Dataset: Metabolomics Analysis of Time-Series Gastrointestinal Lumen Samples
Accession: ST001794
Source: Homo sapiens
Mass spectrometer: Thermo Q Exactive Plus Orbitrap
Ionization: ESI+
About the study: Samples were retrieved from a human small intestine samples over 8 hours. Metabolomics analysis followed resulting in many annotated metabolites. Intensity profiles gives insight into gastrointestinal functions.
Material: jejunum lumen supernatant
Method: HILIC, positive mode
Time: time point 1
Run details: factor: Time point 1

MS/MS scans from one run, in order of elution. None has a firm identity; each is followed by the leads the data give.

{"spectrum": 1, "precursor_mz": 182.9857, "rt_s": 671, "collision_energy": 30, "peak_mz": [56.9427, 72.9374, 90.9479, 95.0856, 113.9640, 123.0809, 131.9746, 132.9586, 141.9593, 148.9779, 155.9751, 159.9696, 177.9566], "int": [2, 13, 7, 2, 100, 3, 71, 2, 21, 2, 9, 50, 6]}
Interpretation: Likely inorganic or metal-containing ion. Confidence 0.80.

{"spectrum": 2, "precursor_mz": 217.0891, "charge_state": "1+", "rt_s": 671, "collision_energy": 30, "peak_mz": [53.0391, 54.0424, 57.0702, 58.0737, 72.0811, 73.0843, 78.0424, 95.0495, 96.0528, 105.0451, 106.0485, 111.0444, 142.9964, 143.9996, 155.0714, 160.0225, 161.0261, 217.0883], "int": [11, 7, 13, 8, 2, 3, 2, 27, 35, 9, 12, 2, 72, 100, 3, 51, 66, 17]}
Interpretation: Reads as magnesium adduct ion (MgC4H16N3O4Na+). Confidence 0.55.

{"spectrum": 3, "precursor_mz": 236.0747, "charge_state": "1+", "rt_s": 671, "collision_energy": 30, "peak_mz": [132.0419, 141.0008, 219.0485, 221.0831, 222.8083], "int": [4, 29, 100, 7, 5], "assignment": ["", "C6H5O2S+ (loss of C6H9N)", "C12H11O2S+ (loss of NH3)", "", ""]}
Interpretation: Tentative composition C12H14NO2S+. Confidence 0.86.

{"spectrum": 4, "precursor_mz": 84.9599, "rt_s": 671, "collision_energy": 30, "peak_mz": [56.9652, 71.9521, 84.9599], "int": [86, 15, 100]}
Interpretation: Likely inorganic or metal-containing ion. Confidence 0.80.

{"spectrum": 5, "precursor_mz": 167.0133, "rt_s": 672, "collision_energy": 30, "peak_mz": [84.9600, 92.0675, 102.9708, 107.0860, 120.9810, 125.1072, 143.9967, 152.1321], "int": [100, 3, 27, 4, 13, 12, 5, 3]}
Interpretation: Likely inorganic or metal-containing ion. Confidence 0.80.

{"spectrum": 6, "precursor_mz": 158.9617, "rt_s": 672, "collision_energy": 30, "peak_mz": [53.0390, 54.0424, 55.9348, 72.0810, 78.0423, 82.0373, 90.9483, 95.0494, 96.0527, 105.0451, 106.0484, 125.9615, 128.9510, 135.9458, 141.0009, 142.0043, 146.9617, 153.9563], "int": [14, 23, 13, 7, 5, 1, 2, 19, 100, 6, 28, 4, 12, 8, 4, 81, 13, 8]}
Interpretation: Unknown. The spectrum may be mixed.

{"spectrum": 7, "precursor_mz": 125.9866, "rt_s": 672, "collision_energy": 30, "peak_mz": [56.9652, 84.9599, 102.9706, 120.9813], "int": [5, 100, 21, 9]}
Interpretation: Reads as calcium adduct ion (CaC3H4NO2+). Confidence 0.65.

{"spectrum": 8, "precursor_mz": 122.0967, "rt_s": 672, "collision_energy": 30, "peak_mz": [94.0654, 110.0693, 122.0967], "int": [1, 1, 100], "assignment": ["C6H8N+ (loss of C2H4)", "", "C8H12N+ precursor"]}
Interpretation: Composition C8H12N+; not identified further. This scan alone may not settle the call. Confidence 0.97.
Candidates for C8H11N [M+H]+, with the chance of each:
- N-ethylaniline, CCNc1ccccc1 (0.09)
- 2-Ethylaniline, CCc1ccccc1N (0.07)
- C=C1C=CN2CCCC12 (in silico) (0.03)
- something else (0.81)

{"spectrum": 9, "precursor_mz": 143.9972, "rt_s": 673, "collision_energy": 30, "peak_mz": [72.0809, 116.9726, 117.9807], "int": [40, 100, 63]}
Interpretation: Likely inorganic or metal-containing ion. This scan alone may not settle the call. Confidence 0.78.

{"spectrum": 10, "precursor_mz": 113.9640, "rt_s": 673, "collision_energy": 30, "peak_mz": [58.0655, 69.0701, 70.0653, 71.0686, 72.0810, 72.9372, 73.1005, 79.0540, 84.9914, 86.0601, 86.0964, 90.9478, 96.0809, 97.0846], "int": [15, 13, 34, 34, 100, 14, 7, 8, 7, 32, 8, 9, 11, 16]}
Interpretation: Unassigned. The spectrum may be mixed.

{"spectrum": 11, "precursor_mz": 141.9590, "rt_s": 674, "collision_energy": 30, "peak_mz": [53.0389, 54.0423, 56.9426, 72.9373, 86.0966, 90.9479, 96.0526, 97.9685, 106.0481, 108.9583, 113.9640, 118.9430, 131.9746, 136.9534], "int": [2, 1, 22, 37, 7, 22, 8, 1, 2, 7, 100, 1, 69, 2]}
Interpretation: Likely inorganic or metal-containing ion. Confidence 0.80.

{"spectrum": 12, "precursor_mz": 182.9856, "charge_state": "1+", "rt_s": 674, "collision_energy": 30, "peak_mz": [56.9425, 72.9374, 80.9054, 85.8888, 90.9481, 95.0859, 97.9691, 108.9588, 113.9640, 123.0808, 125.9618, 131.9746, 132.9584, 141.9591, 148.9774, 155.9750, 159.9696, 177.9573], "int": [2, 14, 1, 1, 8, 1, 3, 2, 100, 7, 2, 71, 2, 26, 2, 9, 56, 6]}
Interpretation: Likely inorganic or metal-containing ion. Confidence 0.80.

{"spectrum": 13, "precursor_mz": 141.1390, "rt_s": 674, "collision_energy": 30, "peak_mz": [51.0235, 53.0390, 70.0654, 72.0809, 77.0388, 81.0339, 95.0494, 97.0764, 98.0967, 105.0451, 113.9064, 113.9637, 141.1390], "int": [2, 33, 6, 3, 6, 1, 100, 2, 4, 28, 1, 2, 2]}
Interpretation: Ion C8H17N2+, likely [M+H]+ of C8H16N2; structure open. Some main peaks are unassigned, so the spectrum may be mixed. The spectrum may be mixed.

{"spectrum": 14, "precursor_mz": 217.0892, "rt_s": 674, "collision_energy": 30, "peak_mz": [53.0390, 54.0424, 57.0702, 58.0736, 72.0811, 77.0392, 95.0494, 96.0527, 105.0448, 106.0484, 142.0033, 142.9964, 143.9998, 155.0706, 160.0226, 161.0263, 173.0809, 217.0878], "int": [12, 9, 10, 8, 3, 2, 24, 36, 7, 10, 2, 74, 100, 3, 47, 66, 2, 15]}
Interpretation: Reads as magnesium adduct ion (MgC4H16N3O4Na+). Confidence 0.55.

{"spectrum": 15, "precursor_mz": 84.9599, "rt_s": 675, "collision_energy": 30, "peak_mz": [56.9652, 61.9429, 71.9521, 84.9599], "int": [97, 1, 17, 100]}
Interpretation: Likely inorganic or metal-containing ion. This scan alone may not settle the call. Confidence 0.78.
